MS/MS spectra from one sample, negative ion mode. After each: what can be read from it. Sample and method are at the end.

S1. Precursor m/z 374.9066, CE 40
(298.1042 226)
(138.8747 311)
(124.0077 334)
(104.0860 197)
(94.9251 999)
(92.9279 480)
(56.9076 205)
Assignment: Reads as inorganic or metal-containing ion. Retention 0.7 min.

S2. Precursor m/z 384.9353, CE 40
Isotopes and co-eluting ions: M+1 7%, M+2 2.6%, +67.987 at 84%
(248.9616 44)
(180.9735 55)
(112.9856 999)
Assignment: Probably not a sample metabolite as such: salt cluster ion, C6O6F9Na2-. Retention 0.7 min.

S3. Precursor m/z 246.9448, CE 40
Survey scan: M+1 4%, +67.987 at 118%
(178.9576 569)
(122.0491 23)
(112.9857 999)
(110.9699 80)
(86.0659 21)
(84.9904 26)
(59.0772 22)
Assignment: Reads as inorganic or metal-containing ion. Retention 0.6 min.

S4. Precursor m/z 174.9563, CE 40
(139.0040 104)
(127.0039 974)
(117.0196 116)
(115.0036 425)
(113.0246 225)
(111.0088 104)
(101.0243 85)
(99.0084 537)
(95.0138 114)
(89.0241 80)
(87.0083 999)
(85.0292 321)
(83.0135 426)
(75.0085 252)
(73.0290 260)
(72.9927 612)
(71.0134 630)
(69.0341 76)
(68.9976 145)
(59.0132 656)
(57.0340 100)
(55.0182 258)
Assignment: Probably not a sample metabolite as such: calcium adduct ion, CaC3H3O6-. This scan alone may not settle the call. Retention 0.7 min.

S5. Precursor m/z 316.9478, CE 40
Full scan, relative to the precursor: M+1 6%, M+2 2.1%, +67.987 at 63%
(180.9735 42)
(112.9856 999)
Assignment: Probably not a sample metabolite as such: salt cluster ion, C5HO6F6Na2-. Retention 0.6 min.

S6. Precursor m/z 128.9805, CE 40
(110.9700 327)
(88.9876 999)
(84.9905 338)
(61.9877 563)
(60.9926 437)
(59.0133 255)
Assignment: Reads as inorganic or metal-containing ion. The spectrum may be mixed. Retention 0.6 min.

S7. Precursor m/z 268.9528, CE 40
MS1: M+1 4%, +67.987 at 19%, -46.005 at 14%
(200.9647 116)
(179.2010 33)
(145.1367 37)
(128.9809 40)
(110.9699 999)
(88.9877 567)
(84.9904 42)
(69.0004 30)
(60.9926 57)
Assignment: Reads as inorganic or metal-containing ion. Retention 0.6 min.

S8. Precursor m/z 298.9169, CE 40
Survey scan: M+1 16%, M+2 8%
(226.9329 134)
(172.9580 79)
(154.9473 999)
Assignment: Reads as inorganic or metal-containing ion. Retention 0.6 min.

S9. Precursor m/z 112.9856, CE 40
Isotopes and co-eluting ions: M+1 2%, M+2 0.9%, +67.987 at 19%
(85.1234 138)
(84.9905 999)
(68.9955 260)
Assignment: [M-H]- of C2HF3O2, probably Trifluoroacetic acid, O=C(O)C(F)(F)F. Retention 0.7 min.
Structure candidates for C2HF3O2 [M-H]-, most likely first: Trifluoroacetic acid, O=C(O)C(F)(F)F 0.75; other 0.25
Peaks: m/z 68.9955 CF3- loss of CO2; m/z 84.9905 CF3O- loss of CO

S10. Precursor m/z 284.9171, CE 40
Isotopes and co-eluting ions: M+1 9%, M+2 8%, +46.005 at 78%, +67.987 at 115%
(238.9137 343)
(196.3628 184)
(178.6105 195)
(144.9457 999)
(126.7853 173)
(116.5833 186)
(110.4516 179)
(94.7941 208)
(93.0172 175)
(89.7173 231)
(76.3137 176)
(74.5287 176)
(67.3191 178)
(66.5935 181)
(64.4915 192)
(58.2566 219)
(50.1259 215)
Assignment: Reads as inorganic or metal-containing ion. This scan alone may not settle the call. Retention 0.6 min.

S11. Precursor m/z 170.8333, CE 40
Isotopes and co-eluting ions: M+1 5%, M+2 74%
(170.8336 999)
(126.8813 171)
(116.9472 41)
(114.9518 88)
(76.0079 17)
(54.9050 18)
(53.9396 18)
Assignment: Reads as inorganic or metal-containing ion. Retention 0.6 min.

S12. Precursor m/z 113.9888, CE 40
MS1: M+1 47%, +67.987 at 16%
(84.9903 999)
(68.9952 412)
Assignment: C2F3O2-; most likely C2HF3O2 as [M-H]-. No structure assigned. What was isolated is the M+1 isotope of that ion. Retention 0.7 min.

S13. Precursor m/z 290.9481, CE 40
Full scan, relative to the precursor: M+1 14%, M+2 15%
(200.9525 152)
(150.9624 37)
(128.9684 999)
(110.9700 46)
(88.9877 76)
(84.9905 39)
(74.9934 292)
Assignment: Reads as inorganic or metal-containing ion. Retention 0.6 min.

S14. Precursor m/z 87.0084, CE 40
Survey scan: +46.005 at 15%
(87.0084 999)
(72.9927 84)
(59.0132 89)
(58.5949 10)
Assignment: C3H3O3-; most likely C3H4O3 as [M-H]-. No structure assigned. Retention 0.7 min.
Structure candidates for C3H4O3 [M-H]-, most likely first: Glycidic acid, O=C(O)C1CO1 0.27; 2,3-dihydroxycyclopropan-1-one, O=C1C(O)C1O 0.06; hydroxypyruvaldehyde, O=CC(=O)CO 0.03; other 0.64
Peaks: m/z 59.0132 C2H3O2- loss of CO; m/z 72.9927 C2HO3- loss of CH2; m/z 87.0084 precursor

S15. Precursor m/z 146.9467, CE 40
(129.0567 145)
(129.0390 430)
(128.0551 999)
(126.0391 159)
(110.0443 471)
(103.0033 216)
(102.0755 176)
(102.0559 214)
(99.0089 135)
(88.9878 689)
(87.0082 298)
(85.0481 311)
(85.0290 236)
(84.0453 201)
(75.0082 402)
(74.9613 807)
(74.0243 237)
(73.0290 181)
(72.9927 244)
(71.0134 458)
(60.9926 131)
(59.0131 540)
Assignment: Unassigned. Retention 0.7 min.

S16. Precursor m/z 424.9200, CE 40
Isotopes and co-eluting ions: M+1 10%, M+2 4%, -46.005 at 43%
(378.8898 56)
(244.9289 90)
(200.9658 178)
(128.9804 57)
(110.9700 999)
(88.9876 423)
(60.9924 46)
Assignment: Reads as inorganic or metal-containing ion. Retention 0.6 min.

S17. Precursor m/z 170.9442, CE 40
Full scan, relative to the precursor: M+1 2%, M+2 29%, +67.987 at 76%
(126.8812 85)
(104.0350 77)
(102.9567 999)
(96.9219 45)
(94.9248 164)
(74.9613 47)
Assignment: Reads as inorganic or metal-containing ion. Retention 0.7 min.

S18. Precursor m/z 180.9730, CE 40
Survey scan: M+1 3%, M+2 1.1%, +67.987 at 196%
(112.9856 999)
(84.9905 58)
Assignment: Tentatively Trifluoroacetic acid, O=C(O)C(F)(F)F (C2HF3O2, [M-H+HCOONa]-). Another ion of the same compound would help confirm this. Retention 0.7 min.
Peaks: m/z 84.9905 CF3O- loss of C2HNaO3; m/z 112.9856 C2F3O2- loss of CHNaO2

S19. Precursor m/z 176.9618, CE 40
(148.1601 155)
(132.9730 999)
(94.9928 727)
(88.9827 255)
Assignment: Reads as inorganic or metal-containing ion. This scan alone may not settle the call. Retention 0.6 min.

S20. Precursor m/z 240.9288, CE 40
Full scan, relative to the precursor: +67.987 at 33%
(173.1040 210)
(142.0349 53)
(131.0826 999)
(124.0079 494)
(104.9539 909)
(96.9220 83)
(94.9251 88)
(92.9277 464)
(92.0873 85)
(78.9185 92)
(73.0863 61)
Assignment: Reads as inorganic or metal-containing ion. This scan alone may not settle the call. Retention 0.7 min.

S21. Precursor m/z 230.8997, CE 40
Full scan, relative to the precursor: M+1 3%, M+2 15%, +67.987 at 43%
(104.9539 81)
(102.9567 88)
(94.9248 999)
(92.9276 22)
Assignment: Reads as inorganic or metal-containing ion. Retention 0.7 min.

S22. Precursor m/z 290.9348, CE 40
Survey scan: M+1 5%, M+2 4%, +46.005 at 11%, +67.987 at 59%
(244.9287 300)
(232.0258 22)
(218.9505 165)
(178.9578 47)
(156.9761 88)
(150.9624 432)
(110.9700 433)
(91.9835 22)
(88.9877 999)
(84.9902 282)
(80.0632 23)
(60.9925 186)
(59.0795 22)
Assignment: Reads as inorganic or metal-containing ion. Retention 0.6 min.

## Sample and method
Organism: Canis lupus familiaris
Mass spectrometer: Thermo Q Exactive Orbitrap
Sample: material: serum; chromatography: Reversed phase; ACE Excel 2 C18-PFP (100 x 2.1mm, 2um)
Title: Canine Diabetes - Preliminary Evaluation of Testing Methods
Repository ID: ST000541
